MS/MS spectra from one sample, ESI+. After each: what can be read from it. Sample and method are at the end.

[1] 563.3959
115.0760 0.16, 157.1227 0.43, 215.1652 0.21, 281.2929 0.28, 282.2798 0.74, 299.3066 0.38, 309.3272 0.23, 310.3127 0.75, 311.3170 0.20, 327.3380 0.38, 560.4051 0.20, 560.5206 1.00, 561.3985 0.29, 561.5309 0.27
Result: By mass alone: 157.1227 C9H17O2+, 115.0760 C6H11O2+. Elutes at 627 s.

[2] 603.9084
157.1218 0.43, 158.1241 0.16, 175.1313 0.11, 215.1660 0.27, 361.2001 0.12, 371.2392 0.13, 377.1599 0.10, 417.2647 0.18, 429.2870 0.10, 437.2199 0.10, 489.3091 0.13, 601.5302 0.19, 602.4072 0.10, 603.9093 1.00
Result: Unknown. Elutes at 640 s.

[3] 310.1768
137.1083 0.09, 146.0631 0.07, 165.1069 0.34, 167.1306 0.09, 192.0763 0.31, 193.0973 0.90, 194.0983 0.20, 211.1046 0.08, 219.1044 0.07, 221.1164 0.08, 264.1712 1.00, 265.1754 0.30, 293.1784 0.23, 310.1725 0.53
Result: Mass differences fit CH2O2 to 264.1712. Elutes at 509 s.

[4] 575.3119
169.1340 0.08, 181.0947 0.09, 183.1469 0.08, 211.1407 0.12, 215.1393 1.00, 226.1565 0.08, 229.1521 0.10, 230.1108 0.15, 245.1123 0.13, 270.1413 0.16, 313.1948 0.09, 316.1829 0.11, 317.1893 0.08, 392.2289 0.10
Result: By mass alone: 169.1340 C9H17N2O+. Elutes at 471 s.

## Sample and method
Organism or sample type: Cutibacterium acnes
Mass spectrometer: maXis
Study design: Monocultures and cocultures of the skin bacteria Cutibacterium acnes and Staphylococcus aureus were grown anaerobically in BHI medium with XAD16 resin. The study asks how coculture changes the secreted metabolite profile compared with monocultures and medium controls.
Setting: anaerobic
Extract: methanol-water (4:1)
Method: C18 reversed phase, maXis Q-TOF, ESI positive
Medium: BHI with XAD16
Material: culture XAD16 extract
Treatment: monoculture
Strain: KPA171202
Dataset: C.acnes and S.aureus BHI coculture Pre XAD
